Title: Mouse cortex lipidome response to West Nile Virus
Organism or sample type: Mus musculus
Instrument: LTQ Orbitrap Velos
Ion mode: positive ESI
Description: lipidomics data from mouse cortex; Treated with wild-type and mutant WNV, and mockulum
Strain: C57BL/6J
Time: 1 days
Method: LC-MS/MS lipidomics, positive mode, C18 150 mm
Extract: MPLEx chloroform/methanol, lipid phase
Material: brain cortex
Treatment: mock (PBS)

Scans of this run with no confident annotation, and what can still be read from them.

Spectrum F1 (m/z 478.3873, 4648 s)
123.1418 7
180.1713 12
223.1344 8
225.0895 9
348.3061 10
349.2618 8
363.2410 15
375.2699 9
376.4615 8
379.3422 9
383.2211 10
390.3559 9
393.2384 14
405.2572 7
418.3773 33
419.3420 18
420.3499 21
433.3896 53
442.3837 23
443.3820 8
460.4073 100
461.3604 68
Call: Ion formula probably C29H52NO4+.

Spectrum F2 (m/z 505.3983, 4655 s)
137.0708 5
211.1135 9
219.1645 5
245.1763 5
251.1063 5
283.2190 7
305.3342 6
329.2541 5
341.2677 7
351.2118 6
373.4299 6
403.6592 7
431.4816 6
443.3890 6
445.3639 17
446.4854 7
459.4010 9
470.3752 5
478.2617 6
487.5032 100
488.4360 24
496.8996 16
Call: Ion formula probably C30H53N2O4+. A better scan would help confirm this.

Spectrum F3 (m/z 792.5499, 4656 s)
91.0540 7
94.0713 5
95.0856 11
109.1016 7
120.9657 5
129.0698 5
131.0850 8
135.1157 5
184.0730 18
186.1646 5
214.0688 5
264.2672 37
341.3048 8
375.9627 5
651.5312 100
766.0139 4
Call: Ion formula C45H79NO8P+; adduct and structure open.

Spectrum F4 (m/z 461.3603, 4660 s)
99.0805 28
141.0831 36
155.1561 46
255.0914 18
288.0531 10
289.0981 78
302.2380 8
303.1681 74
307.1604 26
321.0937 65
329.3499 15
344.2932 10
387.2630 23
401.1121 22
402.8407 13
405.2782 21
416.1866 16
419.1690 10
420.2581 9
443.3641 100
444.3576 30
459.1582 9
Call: Ion formula probably C29H49O4+. A better scan would help confirm this. Some main peaks are unassigned, so the spectrum may be mixed.

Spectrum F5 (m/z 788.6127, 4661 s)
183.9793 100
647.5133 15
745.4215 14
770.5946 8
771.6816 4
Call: Probably PC 36:1, C44H86NO8P, as [M+H]+. Estimated probability 0.71.

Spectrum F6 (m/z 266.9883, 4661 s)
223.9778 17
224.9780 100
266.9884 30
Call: Reads as inorganic or metal-containing ion. Estimated probability 0.80.

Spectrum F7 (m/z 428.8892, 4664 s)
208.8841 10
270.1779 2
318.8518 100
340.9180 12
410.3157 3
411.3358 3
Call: Ion formula C9H16Cl6O4P+; adduct and structure open. A better scan would help confirm this.

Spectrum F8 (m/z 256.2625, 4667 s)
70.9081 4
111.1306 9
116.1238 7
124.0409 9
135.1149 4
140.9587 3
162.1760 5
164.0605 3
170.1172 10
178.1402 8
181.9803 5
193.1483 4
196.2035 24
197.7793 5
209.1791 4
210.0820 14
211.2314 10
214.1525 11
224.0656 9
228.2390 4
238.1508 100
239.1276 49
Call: Ion formula probably C16H34NO+.

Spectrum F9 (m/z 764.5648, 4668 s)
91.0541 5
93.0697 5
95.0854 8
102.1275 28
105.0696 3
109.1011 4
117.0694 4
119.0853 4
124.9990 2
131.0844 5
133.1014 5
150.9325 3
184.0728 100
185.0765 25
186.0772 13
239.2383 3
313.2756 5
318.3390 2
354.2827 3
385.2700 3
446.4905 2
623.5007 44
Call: Fragments with one fitting formula: 102.1275 C6H16N+, 95.0854 C7H11+, 93.0697 C7H9+. No formula scored well. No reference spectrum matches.

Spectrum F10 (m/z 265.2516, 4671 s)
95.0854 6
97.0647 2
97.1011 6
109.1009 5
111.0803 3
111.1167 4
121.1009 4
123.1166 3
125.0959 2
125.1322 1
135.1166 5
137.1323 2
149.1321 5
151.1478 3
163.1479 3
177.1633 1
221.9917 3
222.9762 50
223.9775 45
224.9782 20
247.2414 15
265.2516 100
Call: Ion formula C18H33O+; adduct and structure open.

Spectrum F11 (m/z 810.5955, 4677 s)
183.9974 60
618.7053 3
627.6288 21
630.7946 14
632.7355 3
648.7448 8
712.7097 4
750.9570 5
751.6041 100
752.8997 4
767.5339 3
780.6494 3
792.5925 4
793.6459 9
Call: Ion formula probably C46H85NO8P+.

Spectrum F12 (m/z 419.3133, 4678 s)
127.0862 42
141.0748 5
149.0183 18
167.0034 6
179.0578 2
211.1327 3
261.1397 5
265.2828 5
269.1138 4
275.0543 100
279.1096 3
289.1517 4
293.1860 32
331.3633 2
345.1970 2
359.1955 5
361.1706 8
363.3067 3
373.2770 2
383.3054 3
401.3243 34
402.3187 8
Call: Ion formula probably C26H43O4+. A better scan would help confirm this. Some main peaks are unassigned, so the spectrum may be mixed.

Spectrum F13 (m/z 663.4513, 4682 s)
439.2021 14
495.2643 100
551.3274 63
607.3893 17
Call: Likely Tris(2,4-di-tert-butylphenyl)phosphate, CC(C)(C)c1ccc(OP(=O)(Oc2ccc(C(C)(C)C)cc2C(C)(C)C)Oc2ccc(C(C)(C)C)cc2C(C)(C)C)c(C(C)(C)C)c1 (C42H63O4P, [M+H]+). Estimated probability 0.80.
Structure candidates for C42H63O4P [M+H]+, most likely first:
Tris(2,4-di-tert-butylphenyl)phosphate, CC(C)(C)c1ccc(OP(=O)(Oc2ccc(C(C)(C)C)cc2C(C)(C)C)Oc2ccc(C(C)(C)C)cc2C(C)(C)C)c(C(C)(C)C)c1, p=0.80
tris(3,5-ditert-butylphenyl) phosphate, CC(C)(C)c1cc(OP(=O)(Oc2cc(C(C)(C)C)cc(C(C)(C)C)c2)Oc2cc(C(C)(C)C)cc(C(C)(C)C)c2)cc(C(C)(C)C)c1, p=0.04
not listed, p=0.16
Assigned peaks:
m/z 439.2021 C26H32O4P+
m/z 495.2643 C30H40O4P+
m/z 551.3274 C34H48O4P+
m/z 607.3893 C38H56O4P+

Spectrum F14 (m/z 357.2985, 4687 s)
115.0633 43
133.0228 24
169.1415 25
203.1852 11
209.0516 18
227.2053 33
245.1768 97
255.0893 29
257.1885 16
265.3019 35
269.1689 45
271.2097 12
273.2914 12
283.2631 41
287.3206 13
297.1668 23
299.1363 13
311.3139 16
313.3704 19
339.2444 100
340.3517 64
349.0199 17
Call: Ion formula probably C21H41O4+. Some main peaks are unassigned, so the spectrum may be mixed.

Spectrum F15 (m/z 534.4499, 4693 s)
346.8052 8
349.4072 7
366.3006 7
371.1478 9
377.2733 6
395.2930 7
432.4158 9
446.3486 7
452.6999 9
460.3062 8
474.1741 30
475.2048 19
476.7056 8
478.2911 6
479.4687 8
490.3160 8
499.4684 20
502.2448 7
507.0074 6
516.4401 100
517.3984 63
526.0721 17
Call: Ion formula probably C33H60NO4+.

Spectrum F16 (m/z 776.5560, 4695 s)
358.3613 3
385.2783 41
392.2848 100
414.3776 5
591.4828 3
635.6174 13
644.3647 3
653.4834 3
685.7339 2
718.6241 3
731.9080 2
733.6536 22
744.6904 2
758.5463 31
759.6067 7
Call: Ion formula probably C45H79NO7P+. A better scan would help confirm this. Estimated probability 0.78.
Assigned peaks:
m/z 758.5463 C45H77NO6P+

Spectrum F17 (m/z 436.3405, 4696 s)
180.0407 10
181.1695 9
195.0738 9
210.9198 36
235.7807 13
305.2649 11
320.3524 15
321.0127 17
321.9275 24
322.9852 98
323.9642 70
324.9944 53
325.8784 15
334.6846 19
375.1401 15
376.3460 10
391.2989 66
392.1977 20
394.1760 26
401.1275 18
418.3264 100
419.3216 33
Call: Ion formula probably C26H46NO4+. Some main peaks are unassigned, so the spectrum may be mixed.

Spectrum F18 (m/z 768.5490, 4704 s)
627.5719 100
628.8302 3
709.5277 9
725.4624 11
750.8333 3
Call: Ion formula probably C43H79NO8P+. A better scan would help confirm this. Estimated probability 0.70.
Assigned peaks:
m/z 627.5719 C42H75O3+

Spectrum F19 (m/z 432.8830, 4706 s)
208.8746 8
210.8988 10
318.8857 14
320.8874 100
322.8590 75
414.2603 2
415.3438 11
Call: Reads as inorganic or metal-containing ion. A better scan would help confirm this. Estimated probability 0.76.

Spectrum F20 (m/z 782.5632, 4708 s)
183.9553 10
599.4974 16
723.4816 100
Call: Ion formula probably C42H82NNaO8P+.

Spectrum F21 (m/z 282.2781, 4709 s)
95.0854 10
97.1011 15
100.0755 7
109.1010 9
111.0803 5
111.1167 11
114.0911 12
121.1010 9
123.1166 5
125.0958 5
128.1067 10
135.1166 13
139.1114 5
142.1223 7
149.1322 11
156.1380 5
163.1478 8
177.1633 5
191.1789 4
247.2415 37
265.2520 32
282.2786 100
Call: A weak lead: FA 18:1 amide, C18H35NO, [M+H]+. Estimated probability 0.53.
Assigned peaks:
m/z 95.0854 C7H11+
m/z 97.1011 C7H13+
m/z 100.0755 C5H10NO+
m/z 109.1010 C8H13+
m/z 111.0803 C7H11O+
m/z 111.1167 C8H15+
m/z 114.0911 C6H12NO+
m/z 121.1010 C9H13+
m/z 123.1166 C9H15+
m/z 125.0958 C8H13O+
m/z 128.1067 C7H14NO+
m/z 135.1166 C10H15+
m/z 139.1114 C9H15O+
m/z 142.1223 C8H16NO+
m/z 149.1322 C11H17+
m/z 156.1380 C9H18NO+
m/z 247.2415 C18H31+
m/z 265.2520 C18H33O+
m/z 282.2786 C18H36NO+ precursor

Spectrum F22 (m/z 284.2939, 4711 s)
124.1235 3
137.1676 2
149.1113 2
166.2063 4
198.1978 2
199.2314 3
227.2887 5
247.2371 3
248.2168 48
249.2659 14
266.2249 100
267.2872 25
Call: Ion formula probably C18H38NO+. A better scan would help confirm this. Some main peaks are unassigned, so the spectrum may be mixed.
